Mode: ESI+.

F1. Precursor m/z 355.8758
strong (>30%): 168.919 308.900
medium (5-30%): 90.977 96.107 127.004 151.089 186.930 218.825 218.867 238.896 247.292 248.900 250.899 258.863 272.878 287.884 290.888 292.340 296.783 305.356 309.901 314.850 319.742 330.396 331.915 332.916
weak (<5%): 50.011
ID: Likely inorganic or metal-containing ion. (p = 0.80). Observed at 8.5 min.

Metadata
Instrument: Q Exactive
Sample metadata: run type: blank
Project: Mice GI lumen contents
